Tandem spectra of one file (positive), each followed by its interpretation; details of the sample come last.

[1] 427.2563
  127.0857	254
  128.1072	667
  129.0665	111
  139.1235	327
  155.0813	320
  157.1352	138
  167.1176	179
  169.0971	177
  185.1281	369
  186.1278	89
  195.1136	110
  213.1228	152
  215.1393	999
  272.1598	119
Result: Likely formula C20H34N4O6 ([M+H]+, ion C20H35N4O6+). A better scan would help confirm this. (p = 0.75). Retention 3.0 min.

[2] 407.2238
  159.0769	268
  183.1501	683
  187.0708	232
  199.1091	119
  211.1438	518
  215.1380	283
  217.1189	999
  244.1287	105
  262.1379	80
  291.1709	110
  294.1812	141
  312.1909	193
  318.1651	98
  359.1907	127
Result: Small ions: 159.0769 C6H11N2O3+. No formula scored well. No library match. Retention 3.0 min.

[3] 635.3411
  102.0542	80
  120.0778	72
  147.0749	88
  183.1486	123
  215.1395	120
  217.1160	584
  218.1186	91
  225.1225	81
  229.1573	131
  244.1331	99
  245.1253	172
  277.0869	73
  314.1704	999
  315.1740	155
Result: Ion formula probably C30H47N6O9+. A better scan would help confirm this. (p = 0.59). Retention 3.2 min.

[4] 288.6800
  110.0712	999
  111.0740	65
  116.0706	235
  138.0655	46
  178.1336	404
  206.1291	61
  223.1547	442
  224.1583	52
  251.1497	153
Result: No formula scored well. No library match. Retention 3.2 min.

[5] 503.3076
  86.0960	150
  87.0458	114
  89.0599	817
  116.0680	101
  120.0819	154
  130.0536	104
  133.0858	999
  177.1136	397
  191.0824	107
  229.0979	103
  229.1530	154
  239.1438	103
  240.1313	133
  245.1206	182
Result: Small ions: 133.0858 C6H13O3+, 89.0599 C4H9O2+, 86.0960 C5H12N+. Commonly read as 133.0858 (polyethylene glycol unit), 89.0599 (polyethylene glycol unit), though other structures fit. No formula scored well. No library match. Retention 3.2 min.

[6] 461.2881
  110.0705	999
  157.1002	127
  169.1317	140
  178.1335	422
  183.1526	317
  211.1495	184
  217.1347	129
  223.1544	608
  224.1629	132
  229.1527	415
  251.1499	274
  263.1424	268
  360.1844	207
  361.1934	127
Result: No formula scored well. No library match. Retention 3.2 min.

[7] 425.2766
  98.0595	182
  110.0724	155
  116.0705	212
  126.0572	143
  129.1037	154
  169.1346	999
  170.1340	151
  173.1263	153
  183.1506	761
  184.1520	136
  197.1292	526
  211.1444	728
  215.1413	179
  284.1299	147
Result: Ion formula probably C21H37N4O5+. A better scan would help confirm this. Retention 3.2 min.

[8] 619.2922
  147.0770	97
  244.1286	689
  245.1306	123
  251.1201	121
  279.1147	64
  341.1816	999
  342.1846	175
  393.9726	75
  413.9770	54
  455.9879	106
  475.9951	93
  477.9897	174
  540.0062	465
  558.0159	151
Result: Likely formula C29H42N6O7S ([M+H]+, ion C29H43N6O7S+). (p = 0.86). Retention 3.2 min.
Ranked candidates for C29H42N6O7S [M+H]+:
0.19 CSCCC(N)C(=O)NC(Cc1ccccc1)C(=O)N1CCCC1C(=O)N1CCCC1C(=O)NC(CCC(N)=O)C(=O)O (in silico)
0.81 other

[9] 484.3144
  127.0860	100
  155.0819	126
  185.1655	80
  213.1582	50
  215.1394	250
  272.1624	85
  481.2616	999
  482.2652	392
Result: Likely formula C23H41N5O6 ([M+H]+, ion C23H42N5O6+). Much of the strong signal is not assigned to this ion. Retention 3.1 min.

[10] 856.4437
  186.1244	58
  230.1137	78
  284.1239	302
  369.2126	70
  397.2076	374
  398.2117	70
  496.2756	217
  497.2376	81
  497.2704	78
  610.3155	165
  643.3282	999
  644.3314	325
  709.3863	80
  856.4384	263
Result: Likely formula C37H61N9O14 ([M+H]+, ion C37H62N9O14+). Likely class: Carboxylic acids and derivatives. (p = 0.84). Retention 3.1 min.
Ranked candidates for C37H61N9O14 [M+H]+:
0.07 CCC(C)C(NC(=O)C(CCC(=O)O)NC(=O)CNC(=O)C1CCCN1C(=O)C(NC(=O)C(N)CC(N)=O)C(C)C)C(=O)NC(C(=O)NC(CCC(=O)O)C(=O)O)C(C)C (in silico)
0.04 CC(C)CC(NC(=O)C(CCC(=O)O)NC(=O)CNC(=O)C1CCCN1C(=O)C(NC(=O)C(N)CC(N)=O)C(C)C)C(=O)NC(C(=O)NC(CCC(=O)O)C(=O)O)C(C)C (in silico)
0.89 other

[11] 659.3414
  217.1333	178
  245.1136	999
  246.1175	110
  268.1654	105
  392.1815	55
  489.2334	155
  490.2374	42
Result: [M+H]+ of C32H46N6O9; probably CC(NC(=O)C(N)C(C)C)C(=O)N1CCCC1C(=O)NC(Cc1ccccc1)C(=O)N1CCCC1C(=O)NC(CCC(=O)O)C(=O)O or a near isomer. Likely class: Carboxylic acids and derivatives. (p = 0.80). Retention 3.2 min.
Ranked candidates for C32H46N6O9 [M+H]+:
0.80 CC(NC(=O)C(N)C(C)C)C(=O)N1CCCC1C(=O)NC(Cc1ccccc1)C(=O)N1CCCC1C(=O)NC(CCC(=O)O)C(=O)O
0.20 other

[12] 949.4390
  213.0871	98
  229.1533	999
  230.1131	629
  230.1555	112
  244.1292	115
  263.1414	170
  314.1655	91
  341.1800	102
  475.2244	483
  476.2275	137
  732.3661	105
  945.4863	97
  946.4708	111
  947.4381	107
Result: Ion formula probably C40H69N8O14S2+. Another ion of the same compound would help confirm this. (p = 0.73). Retention 3.1 min.

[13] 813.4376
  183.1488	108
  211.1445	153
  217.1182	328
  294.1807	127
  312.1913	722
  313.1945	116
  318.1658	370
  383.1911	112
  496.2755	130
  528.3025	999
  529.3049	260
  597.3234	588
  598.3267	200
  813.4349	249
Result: Likely formula C36H60N8O13 ([M+H]+, ion C36H61N8O13+). (p = 0.81). Retention 3.0 min.

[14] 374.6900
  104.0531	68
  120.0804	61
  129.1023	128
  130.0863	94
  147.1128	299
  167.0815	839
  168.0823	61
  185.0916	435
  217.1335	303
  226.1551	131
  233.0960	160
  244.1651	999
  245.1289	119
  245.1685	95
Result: Small ions: 167.0815 C8H11N2O2+, 147.1128 C6H15N2O2+, 130.0863 C6H12NO2+, 129.1023 C6H13N2O+, 120.0804 C8H10N+. No formula scored well. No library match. Retention 3.0 min.

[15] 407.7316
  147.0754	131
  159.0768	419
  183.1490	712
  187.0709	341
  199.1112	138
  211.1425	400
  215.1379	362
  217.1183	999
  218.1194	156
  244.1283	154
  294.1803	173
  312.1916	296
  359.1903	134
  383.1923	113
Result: Small ions: 159.0768 C6H11N2O3+. No formula scored well. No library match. Retention 3.0 min.

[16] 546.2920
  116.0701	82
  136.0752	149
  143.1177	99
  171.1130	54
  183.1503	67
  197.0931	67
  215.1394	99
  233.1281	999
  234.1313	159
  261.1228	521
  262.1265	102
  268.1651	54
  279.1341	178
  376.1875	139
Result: [M+H]+ of C27H39N5O7; a weak lead is CC(N)C(=O)NC(C(=O)N1CCCC1C(=O)NC(Cc1ccc(O)cc1)C(=O)N1CCCC1C(=O)O)C(C)C or something close to it. (p = 0.62). Retention 3.0 min.
Ranked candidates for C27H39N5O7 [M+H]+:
0.62 CC(N)C(=O)NC(C(=O)N1CCCC1C(=O)NC(Cc1ccc(O)cc1)C(=O)N1CCCC1C(=O)O)C(C)C
0.38 other

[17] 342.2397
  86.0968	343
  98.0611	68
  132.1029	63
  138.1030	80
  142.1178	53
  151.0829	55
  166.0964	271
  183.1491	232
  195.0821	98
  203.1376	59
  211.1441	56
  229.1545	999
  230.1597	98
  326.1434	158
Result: [M+H]+ of C17H31N3O4; a weak lead is diprotin A, CCC(C)C(N)C(=O)N1CCCC1C(=O)NC(C(=O)O)C(C)CC or something close to it. Likely class: Carboxylic acids and derivatives. (p = 0.58). Retention 3.0 min.
Ranked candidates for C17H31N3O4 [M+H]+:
0.32 diprotin A, CCC(C)C(N)C(=O)N1CCCC1C(=O)NC(C(=O)O)C(C)CC
0.05 Leu-Pro-Ile, CCC(C)C(NC(=O)C1CCCN1C(=O)C(N)CC(C)C)C(=O)O
0.05 Ile-Pro-Leu, CCC(C)C(N)C(=O)N1CCCC1C(=O)NC(CC(C)C)C(=O)O
0.58 other

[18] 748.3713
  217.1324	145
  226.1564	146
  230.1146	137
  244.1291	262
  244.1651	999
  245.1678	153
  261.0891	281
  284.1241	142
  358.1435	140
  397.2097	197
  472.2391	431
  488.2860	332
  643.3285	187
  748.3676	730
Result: [M+H]+ of C35H53N7O9S; probably CSCCC(NC(=O)C(N)CCC(=O)O)C(=O)N1CCCC1C(=O)NC(Cc1ccccc1)C(=O)N1CCCC1C(=O)NC(CCCCN)C(=O)O or a near isomer. Likely class: Polypeptides. (p = 0.74). Retention 3.0 min.
Ranked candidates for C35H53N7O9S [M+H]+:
0.74 CSCCC(NC(=O)C(N)CCC(=O)O)C(=O)N1CCCC1C(=O)NC(Cc1ccccc1)C(=O)N1CCCC1C(=O)NC(CCCCN)C(=O)O
0.26 other

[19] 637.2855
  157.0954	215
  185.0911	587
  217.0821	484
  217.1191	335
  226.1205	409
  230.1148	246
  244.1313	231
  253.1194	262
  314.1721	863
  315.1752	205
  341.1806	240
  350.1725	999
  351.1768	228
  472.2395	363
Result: No formula scored well. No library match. Retention 3.0 min.

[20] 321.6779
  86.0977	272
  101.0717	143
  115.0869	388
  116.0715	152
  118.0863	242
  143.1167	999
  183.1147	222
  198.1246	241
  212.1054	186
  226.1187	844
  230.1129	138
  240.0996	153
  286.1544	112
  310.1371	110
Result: Small ions: 118.0863 C5H12NO2+, 115.0869 C5H11N2O+. No formula scored well. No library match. Retention 3.0 min.

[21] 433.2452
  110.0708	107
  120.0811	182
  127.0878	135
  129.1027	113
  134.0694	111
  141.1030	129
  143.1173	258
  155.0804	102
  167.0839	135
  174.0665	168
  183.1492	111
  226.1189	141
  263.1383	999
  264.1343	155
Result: Small ions: 129.1027 C6H13N2O+, 120.0811 C8H10N+, 110.0708 C5H8N3+. Commonly read as 120.0811 (phenylalanine immonium), though other structures fit. No formula scored well. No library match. Retention 3.1 min.

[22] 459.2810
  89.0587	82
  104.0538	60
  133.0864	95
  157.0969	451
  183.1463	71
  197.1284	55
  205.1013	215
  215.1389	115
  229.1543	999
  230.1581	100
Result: Ion formula probably C20H43O11+. A better scan would help confirm this. Much of the strong signal is not assigned to this ion. Retention 3.1 min.

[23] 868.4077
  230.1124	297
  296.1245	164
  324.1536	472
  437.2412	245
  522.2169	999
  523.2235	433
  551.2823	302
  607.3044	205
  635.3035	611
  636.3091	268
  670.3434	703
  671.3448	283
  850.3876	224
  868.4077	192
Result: Ion formula probably C37H58N9O15+. (p = 0.79). Retention 3.0 min.

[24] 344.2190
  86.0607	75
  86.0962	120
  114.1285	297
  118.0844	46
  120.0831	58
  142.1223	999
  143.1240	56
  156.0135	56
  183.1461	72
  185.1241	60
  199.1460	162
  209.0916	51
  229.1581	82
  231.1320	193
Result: Likely formula C16H29N3O5 ([M+H]+, ion C16H30N3O5+). (p = 0.72). Retention 3.1 min.

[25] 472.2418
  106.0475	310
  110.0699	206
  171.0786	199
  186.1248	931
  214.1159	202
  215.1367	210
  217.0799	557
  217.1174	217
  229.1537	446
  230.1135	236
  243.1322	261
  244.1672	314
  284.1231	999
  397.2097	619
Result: No formula scored well. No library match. Retention 3.0 min.

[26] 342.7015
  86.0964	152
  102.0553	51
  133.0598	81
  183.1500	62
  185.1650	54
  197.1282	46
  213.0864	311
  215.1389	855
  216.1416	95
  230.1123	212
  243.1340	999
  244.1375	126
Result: Small ions: 102.0553 C4H8NO2+, 86.0964 C5H12N+. Commonly read as 86.0964 (leucine or isoleucine immonium), though other structures fit. No formula scored well. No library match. Retention 3.2 min.

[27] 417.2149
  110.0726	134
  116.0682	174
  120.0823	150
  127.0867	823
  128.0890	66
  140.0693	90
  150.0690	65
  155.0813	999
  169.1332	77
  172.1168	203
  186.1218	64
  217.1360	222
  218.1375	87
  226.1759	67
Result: Likely formula C21H28N4O5 ([M+H]+, ion C21H29N4O5+). (p = 0.79). Retention 3.2 min.
Ranked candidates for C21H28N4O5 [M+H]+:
0.12 NC(Cc1ccccc1)C(=O)N1CCCC1C(=O)NCC(=O)N1CCCC1C(=O)O
0.05 NCC(=O)N1CCCC1C(=O)NC(Cc1ccccc1)C(=O)N1CCCC1C(=O)O (in silico)
0.83 other

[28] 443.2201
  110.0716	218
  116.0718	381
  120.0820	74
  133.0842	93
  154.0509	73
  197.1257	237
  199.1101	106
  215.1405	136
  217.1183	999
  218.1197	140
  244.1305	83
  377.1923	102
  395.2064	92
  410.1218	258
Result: Small ions: 110.0716 C5H8N3+. Commonly read as 110.0716 (histidine immonium), though other structures fit. No formula scored well. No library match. Retention 3.0 min.

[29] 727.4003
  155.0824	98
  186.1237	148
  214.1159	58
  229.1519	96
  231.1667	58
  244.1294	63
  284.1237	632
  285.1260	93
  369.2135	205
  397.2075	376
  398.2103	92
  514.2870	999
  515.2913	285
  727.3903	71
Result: Ion formula probably C32H55N8O11+. (p = 0.88). Retention 3.2 min.

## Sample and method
MS platform: maXis
Run details: time: 6 h; treatment: Cholic acid; setting: bioreactor
Dataset: Bile Acid Bioreactor Samples
